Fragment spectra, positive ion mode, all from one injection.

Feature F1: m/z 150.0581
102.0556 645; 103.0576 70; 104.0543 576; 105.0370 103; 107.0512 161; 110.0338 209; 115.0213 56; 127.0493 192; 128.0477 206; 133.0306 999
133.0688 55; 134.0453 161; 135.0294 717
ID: Likely Methionine, CSCCC(N)C(=O)O (C5H11NO2S, [M+H]+). Eluted at 1.3 min.

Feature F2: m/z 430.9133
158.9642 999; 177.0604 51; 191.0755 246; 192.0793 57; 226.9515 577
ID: Probably not a sample metabolite as such: salt cluster ion, C6O6F9Na4+. Eluted at 0.9 min.

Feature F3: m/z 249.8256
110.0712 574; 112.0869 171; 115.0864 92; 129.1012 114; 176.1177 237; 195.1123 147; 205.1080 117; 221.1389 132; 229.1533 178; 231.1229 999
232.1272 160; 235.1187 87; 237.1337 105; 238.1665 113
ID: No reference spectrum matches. Formula: undetermined. Eluted at 1.1 min.

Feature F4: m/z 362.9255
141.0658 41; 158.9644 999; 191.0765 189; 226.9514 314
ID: Probably not a sample metabolite as such: salt cluster ion, C5HO6F6Na4+. Eluted at 0.9 min.

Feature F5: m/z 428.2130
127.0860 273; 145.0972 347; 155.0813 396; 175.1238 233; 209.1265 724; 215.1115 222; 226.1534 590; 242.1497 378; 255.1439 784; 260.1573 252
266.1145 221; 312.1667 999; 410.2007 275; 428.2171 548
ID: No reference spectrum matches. Formula: undetermined. Losses from the precursor: H2O to 410.2007. Eluted at 1.6 min.

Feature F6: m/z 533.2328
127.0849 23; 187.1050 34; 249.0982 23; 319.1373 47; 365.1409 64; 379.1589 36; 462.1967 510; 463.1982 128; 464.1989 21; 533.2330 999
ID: Likely CC(NC(=O)C1CCCN1C(=O)CNC(=O)C1CC(O)CN1C(=O)C1CCCN1C(=O)CN)C(=O)O or a close isomer (C22H34N6O8, [M+Na]+). Eluted at 1.9 min.
Peaks: 187.1050 = C6H16N2NaO3+; 533.2330 = C22H34N6NaO8+ (precursor)
Candidates for C22H34N6O8 [M+Na]+, with the chance of each: 0.72 CC(NC(=O)C1CCCN1C(=O)CNC(=O)C1CC(O)CN1C(=O)C1CCCN1C(=O)CN)C(=O)O; 0.28 something else

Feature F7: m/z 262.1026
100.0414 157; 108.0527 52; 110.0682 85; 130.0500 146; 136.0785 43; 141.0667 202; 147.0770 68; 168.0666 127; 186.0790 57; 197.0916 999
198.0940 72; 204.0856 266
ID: Composition C9H16N3O6+; not identified further. A better scan would help confirm this. Eluted at 1.5 min.

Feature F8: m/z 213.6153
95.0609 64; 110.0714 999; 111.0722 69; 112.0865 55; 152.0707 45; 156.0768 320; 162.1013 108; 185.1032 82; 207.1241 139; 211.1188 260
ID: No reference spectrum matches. Formula: undetermined. Eluted at 0.8 min.

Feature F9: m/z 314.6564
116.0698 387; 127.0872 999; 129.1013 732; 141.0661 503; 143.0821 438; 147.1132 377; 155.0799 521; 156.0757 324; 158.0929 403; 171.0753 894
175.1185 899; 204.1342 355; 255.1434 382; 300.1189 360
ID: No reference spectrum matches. Formula: undetermined. Eluted at 1.1 min.

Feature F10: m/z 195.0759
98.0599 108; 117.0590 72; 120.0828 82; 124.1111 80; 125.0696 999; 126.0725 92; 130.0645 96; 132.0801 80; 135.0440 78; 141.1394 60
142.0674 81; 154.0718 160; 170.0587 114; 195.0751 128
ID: Composition C9H11N2O3+; not identified further. A better scan would help confirm this. Eluted at 2.0 min.

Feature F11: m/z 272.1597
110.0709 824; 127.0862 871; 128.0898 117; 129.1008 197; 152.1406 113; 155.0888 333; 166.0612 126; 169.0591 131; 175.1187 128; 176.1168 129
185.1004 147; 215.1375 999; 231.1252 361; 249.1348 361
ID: Likely formula C12H21N3O4 ([M+H]+, ion C12H22N3O4+). Eluted at 1.9 min.
Peaks: 110.0709 = C5H8N3+; 127.0862 = C6H11N2O+; 166.0612 = C9H10O3+•; 176.1168 = C10H14N3+ (C2H8O4 lost); 215.1375 = C10H19N2O3+ (C2H3NO lost)
Candidates for C12H21N3O4 [M+H]+, with the chance of each: 0.29 Gly-Pro-Val, CC(C)C(NC(=O)C1CCCN1C(=O)CN)C(=O)O; 0.71 something else

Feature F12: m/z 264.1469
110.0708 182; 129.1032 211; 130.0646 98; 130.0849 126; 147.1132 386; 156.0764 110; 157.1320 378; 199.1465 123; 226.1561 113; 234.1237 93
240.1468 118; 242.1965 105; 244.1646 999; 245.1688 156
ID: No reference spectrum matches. Formula: undetermined. Fragments with one fitting formula: 130.0646 C9H8N+, 110.0708 C5H8N3+. Possible markers: 110.0708 (histidine immonium). Eluted at 2.0 min.

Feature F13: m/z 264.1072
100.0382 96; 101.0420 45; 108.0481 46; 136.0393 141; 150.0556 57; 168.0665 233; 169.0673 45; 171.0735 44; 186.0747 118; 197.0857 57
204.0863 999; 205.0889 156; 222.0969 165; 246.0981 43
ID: Best ion formula, uncertain: C10H18NO7+. A better scan would help confirm this. Eluted at 1.4 min.
Peaks: 100.0382 = C4H6NO2+; 136.0393 = C7H6NO2+; 186.0747 = C8H12NO4+ (C2H6O3 lost); 204.0863 = C8H14NO5+ (C2H4O2 lost); 222.0969 = C8H16NO6+ (C2H2O lost)
Candidates for C10H17NO7 [M+H]+, with the chance of each: 0.14 CC(=O)NC1C(O)OC(COC(C)=O)C(O)C1O; 0.10 CC(=O)NC1C(O)OC(CO)C(OC(C)=O)C1O; 0.76 something else

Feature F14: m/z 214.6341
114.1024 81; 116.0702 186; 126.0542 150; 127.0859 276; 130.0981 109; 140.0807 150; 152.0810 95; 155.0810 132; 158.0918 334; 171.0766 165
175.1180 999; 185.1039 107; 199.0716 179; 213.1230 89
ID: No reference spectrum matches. Formula: undetermined. Eluted at 1.2 min.

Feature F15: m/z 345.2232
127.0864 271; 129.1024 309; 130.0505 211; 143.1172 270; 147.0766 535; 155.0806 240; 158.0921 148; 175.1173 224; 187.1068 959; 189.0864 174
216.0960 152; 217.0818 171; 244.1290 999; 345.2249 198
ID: Best ion formula, uncertain: C14H29N6O4+. Eluted at 1.2 min.
Peaks: 127.0864 = C6H11N2O+; 129.1024 = C6H13N2O+; 130.0505 = C5H8NO3+; 143.1172 = C7H15N2O+; 147.0766 = C5H11N2O3+; 155.0806 = C7H11N2O2+; 158.0921 = C6H12N3O2+; 187.1068 = C8H15N2O3+; 189.0864 = C7H13N2O4+; 216.0960 = C6H12N6O3+•; 244.1290 = C10H18N3O4+; 345.2249 = C14H29N6O4+ (precursor)

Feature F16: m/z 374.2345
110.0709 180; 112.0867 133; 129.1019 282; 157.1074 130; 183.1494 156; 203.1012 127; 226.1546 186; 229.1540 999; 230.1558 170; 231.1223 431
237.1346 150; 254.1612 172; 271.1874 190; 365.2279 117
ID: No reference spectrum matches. Formula: undetermined. Fragments with one fitting formula: 157.1074 C6H13N4O+. Eluted at 1.1 min.

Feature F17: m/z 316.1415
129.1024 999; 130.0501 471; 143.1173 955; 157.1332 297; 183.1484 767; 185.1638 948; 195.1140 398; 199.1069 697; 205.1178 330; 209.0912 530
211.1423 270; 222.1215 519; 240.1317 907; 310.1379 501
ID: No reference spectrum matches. Formula: undetermined. Fragments with one fitting formula: 157.1332 C8H17N2O+, 130.0501 C5H8NO3+, 129.1024 C6H13N2O+. Eluted at 1.8 min.

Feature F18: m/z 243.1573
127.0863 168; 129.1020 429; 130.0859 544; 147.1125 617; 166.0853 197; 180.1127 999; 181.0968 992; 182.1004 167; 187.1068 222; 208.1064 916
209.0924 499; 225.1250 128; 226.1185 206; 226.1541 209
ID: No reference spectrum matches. Formula: undetermined. Eluted at 1.1 min.

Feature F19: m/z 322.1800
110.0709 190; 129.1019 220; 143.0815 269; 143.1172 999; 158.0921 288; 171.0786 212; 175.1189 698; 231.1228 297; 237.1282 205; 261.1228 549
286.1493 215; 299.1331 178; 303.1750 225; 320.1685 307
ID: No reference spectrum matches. Formula: undetermined. Eluted at 1.8 min.

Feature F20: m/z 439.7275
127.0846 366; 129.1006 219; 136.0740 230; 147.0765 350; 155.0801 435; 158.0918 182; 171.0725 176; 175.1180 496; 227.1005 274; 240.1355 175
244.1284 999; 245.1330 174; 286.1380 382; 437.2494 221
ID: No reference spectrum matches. Formula: undetermined. Fragments with one fitting formula: 158.0918 C6H12N3O2+. Eluted at 2.0 min.

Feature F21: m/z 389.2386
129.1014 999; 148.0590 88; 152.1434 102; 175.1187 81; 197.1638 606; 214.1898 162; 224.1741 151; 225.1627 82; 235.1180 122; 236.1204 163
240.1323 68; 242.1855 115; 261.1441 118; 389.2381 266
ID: Tentatively Lys-Ile-Glu, CCC(C)C(NC(=O)C(N)CCCCN)C(=O)NC(CCC(=O)O)C(=O)O or a related isomer (C17H32N4O6, [M+H]+). Eluted at 1.2 min.
Peaks: 129.1014 = C6H13N2O+; 152.1434 = C10H18N+; 175.1187 = C6H15N4O2+; 197.1638 = C11H21N2O+; 214.1898 = C11H24N3O+; 224.1741 = C12H22N3O+; 235.1180 = C10H19O6+; 240.1323 = C11H18N3O3+; 242.1855 = C12H24N3O2+; 261.1441 = C11H21N2O5+; 389.2381 = C17H33N4O6+ (precursor)
Candidates for C17H32N4O6 [M+H]+, with the chance of each: 0.08 Lys-Leu-Glu, CC(C)CC(NC(=O)C(N)CCCCN)C(=O)NC(CCC(=O)O)C(=O)O; 0.06 Lys-Ile-Glu, CCC(C)C(NC(=O)C(N)CCCCN)C(=O)NC(CCC(=O)O)C(=O)O; 0.86 something else

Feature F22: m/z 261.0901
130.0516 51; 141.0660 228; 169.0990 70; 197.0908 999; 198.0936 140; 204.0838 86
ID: Likely formula C10H16N2O4S ([M+H]+, ion C10H17N2O4S+). Eluted at 1.5 min.
Peaks: 141.0660 = C6H9N2O2+; 197.0908 = C9H13N2O3+ (CH4OS lost)

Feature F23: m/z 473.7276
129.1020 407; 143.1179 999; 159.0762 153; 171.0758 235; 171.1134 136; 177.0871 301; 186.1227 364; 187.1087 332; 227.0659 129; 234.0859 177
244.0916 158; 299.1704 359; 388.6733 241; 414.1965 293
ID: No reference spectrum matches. Formula: undetermined. Fragments with one fitting formula: 171.0758 C7H11N2O3+, 143.1179 C7H15N2O+. Eluted at 1.9 min.

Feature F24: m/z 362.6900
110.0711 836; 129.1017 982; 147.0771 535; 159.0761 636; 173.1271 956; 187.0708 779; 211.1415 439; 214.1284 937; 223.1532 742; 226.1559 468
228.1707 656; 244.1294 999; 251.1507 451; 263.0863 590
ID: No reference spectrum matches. Formula: undetermined. Fragments with one fitting formula: 159.0761 C6H11N2O3+. Eluted at 1.6 min.

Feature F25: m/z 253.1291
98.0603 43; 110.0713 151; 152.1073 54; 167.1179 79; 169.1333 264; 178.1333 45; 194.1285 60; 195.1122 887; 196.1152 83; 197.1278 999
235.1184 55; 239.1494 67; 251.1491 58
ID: Tentatively Pro-His, O=C(O)C(Cc1cnc[nH]1)NC(=O)C1CCCN1 or a related isomer (C11H16N4O3, [M+H]+). Eluted at 1.7 min.
Peaks: 98.0603 = C5H8NO+; 110.0713 = C5H8N3+; 152.1073 = C9H14NO+; 167.1179 = C9H15N2O+ (C2H2N2O2 lost); 169.1333 = C9H17N2O+ (C2N2O2 lost); 178.1333 = C10H16N3+ (CHNO3 lost); 194.1285 = C10H16N3O+ (CHNO2 lost); 195.1122 = C10H15N2O2+ (CH2N2O lost); 197.1278 = C10H17N2O2+ (CN2O lost); 235.1184 = C11H15N4O2+ (H2O lost)
Candidates for C11H16N4O3 [M+H]+, with the chance of each: 0.39 Pro-His, O=C(O)C(Cc1cnc[nH]1)NC(=O)C1CCCN1; 0.06 Histidylproline, NC(Cc1c[nH]cn1)C(=O)N1CCCC1C(=O)O; 0.55 something else

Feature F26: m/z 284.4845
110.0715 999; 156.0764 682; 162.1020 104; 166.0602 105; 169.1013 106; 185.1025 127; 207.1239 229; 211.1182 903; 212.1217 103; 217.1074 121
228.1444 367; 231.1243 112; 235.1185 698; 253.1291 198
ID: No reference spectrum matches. Formula: undetermined. Eluted at 0.8 min.

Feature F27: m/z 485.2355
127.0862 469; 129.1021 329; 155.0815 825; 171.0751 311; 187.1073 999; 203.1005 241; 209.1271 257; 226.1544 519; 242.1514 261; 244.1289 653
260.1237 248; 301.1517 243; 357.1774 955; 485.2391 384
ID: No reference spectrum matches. Formula: undetermined. Fragments with one fitting formula: 171.0751 C7H11N2O3+, 129.1021 C6H13N2O+. Eluted at 1.3 min.

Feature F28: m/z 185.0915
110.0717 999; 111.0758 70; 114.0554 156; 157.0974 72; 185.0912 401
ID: Likely formula C8H12N2O3 ([M+H]+, ion C8H13N2O3+). A better scan would help confirm this. Eluted at 1.8 min.
Peaks: 114.0554 = C5H8NO2+ (C3H5NO lost); 157.0974 = C7H13N2O2+ (CO lost); 185.0912 = C8H13N2O3+ (precursor)

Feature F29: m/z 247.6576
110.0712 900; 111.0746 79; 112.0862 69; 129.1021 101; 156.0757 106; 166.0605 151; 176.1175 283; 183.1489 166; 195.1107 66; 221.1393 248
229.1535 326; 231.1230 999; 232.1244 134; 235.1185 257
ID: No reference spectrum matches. Formula: undetermined. Eluted at 1.1 min.

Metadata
Organism: Cutibacterium acnes
MS platform: maXis
Preparation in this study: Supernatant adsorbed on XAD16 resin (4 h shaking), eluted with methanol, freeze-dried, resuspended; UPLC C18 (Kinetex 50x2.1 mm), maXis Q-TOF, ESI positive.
Strain: KPA171202
Medium: BHI liquid medium
Method: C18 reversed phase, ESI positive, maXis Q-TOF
Setting: anaerobic culture
Material: culture supernatant XAD16 extract
Treatment: monoculture
Study: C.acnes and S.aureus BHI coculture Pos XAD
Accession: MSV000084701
